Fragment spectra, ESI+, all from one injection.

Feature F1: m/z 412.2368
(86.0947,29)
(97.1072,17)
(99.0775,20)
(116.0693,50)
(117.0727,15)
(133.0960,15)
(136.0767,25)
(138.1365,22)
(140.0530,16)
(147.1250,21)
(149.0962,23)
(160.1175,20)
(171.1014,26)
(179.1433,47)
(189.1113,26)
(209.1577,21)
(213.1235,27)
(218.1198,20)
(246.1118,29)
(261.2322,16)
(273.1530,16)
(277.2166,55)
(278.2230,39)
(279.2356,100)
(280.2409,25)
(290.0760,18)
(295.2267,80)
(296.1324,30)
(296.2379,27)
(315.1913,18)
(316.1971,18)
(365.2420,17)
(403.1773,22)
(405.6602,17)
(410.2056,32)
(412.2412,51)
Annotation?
Losses from the precursor: C8H13NO5 to 209.1577. Fragments with one fitting formula: 147.1250 C5H15N4O+, 136.0767 C8H10NO+. Commonly read as 136.0767 (tyrosine immonium), though other structures fit. Formula: undetermined. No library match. Retention 248 s.

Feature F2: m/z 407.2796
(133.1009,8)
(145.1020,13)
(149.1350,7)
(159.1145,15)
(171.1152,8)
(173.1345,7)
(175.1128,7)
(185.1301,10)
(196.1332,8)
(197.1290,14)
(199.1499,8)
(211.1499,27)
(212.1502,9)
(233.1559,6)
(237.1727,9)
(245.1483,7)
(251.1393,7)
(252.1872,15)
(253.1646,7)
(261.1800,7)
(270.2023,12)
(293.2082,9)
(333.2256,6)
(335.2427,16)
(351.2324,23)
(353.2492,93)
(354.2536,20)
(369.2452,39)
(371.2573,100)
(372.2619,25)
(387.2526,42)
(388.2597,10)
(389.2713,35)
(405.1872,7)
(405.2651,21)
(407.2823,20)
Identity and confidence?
[M+H]+ of C24H38O5; a weak lead is 3-Dehydrocholic acid, CC(CCC(=O)O)C1CCC2C3C(O)CC4CC(=O)CCC4(C)C3CC(O)C12C or something close to it. Retention 259 s.

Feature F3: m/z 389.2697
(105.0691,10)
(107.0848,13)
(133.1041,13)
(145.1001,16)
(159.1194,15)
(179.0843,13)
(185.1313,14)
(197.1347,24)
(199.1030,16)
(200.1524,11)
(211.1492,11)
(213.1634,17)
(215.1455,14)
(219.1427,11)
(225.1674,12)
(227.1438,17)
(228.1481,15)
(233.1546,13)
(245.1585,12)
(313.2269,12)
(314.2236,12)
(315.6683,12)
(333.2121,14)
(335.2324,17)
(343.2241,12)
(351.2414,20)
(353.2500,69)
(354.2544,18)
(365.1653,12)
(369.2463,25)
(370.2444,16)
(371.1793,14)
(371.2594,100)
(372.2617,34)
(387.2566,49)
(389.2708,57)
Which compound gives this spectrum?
Best ion formula, uncertain: C24H37O4+. This scan alone may not settle the call. Retention 256 s.

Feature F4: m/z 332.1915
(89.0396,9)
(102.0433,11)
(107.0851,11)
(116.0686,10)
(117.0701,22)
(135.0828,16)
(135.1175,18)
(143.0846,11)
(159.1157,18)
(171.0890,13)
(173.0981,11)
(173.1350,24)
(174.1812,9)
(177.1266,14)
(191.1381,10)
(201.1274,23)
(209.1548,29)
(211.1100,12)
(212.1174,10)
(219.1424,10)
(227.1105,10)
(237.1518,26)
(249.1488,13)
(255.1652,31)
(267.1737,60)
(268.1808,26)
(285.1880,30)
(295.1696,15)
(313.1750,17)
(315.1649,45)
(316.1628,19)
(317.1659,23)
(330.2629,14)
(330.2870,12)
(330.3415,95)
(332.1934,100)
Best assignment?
Losses from the precursor: NH3 to 315.1649. Fragments with one fitting formula: 135.1175 C10H15+, 117.0701 C9H9+, 107.0851 C8H11+, 89.0396 C7H5+. Formula: undetermined. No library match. Retention 246 s.

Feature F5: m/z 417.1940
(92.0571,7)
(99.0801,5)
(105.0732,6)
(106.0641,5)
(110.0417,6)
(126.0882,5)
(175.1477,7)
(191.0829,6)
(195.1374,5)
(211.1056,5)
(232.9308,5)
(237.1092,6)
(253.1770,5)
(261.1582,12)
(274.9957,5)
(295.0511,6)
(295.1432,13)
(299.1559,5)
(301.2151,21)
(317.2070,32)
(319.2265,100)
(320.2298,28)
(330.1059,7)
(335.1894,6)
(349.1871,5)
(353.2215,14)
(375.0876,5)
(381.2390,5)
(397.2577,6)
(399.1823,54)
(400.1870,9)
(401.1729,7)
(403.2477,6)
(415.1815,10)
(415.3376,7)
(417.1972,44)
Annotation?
Best ion formula, uncertain: C20H33O7S+. This scan alone may not settle the call. Retention 249 s.
Peak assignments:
  417.1972 precursor
  399.1823 C20H31O6S+
  335.1894 C16H31O5S+
  319.2265 C20H31O3+
  195.1374 C12H19O2+
  175.1477 C13H19+
  105.0732 C5H13S+
  99.0801 C6H11O+

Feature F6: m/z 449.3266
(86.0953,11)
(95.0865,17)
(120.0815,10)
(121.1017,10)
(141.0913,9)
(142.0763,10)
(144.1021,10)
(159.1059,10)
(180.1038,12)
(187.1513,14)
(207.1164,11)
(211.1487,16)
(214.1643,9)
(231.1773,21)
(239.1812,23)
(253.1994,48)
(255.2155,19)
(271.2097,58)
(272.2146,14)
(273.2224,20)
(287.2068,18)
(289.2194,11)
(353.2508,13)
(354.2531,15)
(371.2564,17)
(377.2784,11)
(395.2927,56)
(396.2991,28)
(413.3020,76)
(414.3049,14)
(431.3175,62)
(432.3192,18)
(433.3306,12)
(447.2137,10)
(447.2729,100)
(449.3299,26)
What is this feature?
Losses from the precursor: 3 H2O to 395.2927. Fragments with one fitting formula: 121.1017 C9H13+, 120.0815 C8H10N+, 95.0865 C7H11+. Formula: undetermined. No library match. Retention 260 s.

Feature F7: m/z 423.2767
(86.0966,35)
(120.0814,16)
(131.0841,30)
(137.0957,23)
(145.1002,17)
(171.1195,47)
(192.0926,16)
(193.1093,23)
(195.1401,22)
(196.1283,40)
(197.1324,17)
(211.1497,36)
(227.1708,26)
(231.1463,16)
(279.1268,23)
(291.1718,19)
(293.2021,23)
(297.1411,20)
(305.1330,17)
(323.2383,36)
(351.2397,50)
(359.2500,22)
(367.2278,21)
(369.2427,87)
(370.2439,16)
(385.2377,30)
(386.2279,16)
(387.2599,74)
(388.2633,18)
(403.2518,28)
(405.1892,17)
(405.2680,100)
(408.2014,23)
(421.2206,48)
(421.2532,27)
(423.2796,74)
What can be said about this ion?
Losses from the precursor: 3 H2O to 369.2427. Fragments with one fitting formula: 120.0814 C8H10N+, 86.0966 C5H12N+. Commonly read as 120.0814 (phenylalanine immonium), 86.0966 (leucine or isoleucine immonium), though other structures fit. Formula: undetermined. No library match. Retention 253 s.

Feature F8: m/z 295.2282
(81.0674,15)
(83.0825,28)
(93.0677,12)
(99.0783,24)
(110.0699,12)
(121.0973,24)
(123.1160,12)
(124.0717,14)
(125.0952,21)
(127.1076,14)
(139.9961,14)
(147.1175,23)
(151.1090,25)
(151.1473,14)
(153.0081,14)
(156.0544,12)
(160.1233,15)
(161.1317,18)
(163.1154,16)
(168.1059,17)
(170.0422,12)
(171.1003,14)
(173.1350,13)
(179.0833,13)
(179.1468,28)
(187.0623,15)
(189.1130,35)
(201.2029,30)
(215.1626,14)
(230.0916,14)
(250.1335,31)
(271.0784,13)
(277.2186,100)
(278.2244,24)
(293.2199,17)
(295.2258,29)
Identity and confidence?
The ion is C18H31O3+. Some main peaks are unassigned, so the spectrum may be mixed. Retention 248 s.

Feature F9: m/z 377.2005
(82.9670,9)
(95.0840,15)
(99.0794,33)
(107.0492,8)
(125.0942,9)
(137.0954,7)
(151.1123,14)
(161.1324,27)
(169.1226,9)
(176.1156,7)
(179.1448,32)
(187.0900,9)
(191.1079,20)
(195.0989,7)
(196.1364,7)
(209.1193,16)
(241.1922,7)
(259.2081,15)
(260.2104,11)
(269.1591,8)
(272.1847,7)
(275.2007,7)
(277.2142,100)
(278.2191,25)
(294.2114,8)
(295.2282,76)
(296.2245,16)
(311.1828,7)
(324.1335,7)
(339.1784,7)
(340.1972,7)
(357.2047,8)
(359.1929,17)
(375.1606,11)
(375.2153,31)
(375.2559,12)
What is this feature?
Fragments with one fitting formula: 161.1324 C12H17+, 151.1123 C10H15O+. Formula: undetermined. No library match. Retention 250 s.

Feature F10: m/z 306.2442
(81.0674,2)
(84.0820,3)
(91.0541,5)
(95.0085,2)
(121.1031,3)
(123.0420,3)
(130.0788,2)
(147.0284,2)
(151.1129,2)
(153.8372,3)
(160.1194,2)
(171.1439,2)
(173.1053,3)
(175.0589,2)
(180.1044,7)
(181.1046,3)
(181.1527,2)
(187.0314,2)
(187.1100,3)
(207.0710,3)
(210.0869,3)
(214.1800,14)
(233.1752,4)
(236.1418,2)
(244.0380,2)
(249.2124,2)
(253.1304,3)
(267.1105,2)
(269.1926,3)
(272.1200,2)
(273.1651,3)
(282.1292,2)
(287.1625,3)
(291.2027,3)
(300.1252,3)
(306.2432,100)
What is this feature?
The ion is C19H32NO2+. Retention 247 s.

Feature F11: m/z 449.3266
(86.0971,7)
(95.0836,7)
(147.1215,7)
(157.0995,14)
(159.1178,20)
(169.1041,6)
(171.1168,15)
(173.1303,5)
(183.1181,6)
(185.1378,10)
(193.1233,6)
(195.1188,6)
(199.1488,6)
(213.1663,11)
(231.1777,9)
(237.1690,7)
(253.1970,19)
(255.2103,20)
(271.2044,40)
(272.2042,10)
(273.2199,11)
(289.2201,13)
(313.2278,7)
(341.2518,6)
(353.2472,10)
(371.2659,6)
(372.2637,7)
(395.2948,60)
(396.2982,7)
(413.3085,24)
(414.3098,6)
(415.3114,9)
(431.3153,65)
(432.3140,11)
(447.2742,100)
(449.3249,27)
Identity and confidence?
The ion is C27H45O5+. Retention 261 s.
Ranked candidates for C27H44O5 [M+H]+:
  CC1CC2(OC3CC4C5CCC6CC(O)CCC6(C)C5C(O)CC4(C)C3C2O)OC1(C)C 5%
  CC1C2C(CC3C4CCC5CC(O)CC(O)C5(C)C4CCC32C)OC12CCC(C)(O)CO2 5%
  Paniculogenin, CC1COC2(OC3CC4C5CC(O)C6CC(O)CCC6(C)C5CCC4(C)C3C2C)C(O)C1 4%
  something else 86%
Peak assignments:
  449.3249 precursor
  431.3153 C27H43O4+
  395.2948 C27H39O2+
  353.2472 C24H33O2+
  273.2199 C19H29O+
  271.2044 C19H27O+
  255.2103 C19H27+
  237.1690 C11H25O5+
  199.1488 C15H19+
  193.1233 C12H17O2+
  183.1181 C14H15+
  171.1168 C13H15+
  159.1178 C12H15+

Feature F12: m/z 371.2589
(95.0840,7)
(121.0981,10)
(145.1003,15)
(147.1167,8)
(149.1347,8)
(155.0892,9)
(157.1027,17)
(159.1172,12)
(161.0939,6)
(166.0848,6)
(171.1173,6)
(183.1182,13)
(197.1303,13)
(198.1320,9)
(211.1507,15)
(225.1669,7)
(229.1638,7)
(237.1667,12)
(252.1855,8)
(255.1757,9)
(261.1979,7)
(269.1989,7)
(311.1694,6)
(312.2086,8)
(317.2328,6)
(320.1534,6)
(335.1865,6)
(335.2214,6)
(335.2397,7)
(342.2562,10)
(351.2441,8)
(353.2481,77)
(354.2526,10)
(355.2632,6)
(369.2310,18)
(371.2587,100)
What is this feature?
The ion is C24H35O3+. May be an in-source fragment. Retention 259 s.

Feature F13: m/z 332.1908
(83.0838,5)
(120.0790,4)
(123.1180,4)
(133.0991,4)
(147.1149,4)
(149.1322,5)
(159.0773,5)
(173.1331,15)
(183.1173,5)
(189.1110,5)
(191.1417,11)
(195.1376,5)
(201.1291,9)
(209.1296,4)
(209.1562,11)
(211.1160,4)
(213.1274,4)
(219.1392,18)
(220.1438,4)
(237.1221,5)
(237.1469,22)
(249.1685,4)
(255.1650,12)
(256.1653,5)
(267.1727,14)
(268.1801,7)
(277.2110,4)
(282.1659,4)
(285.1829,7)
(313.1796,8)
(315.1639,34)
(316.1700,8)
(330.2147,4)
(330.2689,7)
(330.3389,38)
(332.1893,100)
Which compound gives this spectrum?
Best ion formula, uncertain: C16H30NO4S+. This scan alone may not settle the call. Retention 247 s.

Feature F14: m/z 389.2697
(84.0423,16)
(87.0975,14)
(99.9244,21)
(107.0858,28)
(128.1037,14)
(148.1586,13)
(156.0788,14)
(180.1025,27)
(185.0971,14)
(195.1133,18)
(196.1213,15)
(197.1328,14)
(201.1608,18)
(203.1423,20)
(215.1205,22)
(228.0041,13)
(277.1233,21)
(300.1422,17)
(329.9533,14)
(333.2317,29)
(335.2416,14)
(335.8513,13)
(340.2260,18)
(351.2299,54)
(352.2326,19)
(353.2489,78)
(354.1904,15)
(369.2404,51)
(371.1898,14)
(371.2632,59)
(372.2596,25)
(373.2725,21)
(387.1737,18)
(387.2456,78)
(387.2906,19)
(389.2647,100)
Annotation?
Losses from the precursor: 2 H2O to 353.2489. Fragments with one fitting formula: 107.0858 C8H11+. Formula: undetermined. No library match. Retention 254 s.

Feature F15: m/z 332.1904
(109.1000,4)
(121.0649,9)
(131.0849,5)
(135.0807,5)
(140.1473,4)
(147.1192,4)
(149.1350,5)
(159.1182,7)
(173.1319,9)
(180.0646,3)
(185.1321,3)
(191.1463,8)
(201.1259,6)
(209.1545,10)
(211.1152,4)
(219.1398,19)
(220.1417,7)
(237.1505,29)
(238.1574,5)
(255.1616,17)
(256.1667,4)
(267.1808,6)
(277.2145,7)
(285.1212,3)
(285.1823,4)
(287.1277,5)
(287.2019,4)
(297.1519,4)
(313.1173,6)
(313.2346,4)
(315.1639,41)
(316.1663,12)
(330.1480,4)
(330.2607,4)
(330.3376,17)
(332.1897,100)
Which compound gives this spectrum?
Best ion formula, uncertain: C16H30NO4S+. This scan alone may not settle the call. Retention 248 s.
Peak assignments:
  332.1897 precursor
  315.1639 C16H27O4S+
  297.1519 C16H25O3S+
  238.1574 C14H22O3+•
  237.1505 C11H25O3S+
  211.1152 C12H19OS+
  209.1545 C13H21O2+
  191.1463 C10H23OS+
  185.1321 C14H17+
  180.0646 C9H10NO3+
  173.1319 C13H17+
  147.1192 C8H19S+
  135.0807 C9H11O+
  131.0849 C10H11+
  121.0649 C8H9O+

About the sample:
Organism: Mus musculus
Instrument: maXis
Strain: C57Bl/6
Health: obese no IgA
Antibiotics: none
Time: 6 months
Method: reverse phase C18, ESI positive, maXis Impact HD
Extract: ethanol-water (9:1)
Genotype: Iga knockout
Material: feces
Treatment: high-fat diet
Study: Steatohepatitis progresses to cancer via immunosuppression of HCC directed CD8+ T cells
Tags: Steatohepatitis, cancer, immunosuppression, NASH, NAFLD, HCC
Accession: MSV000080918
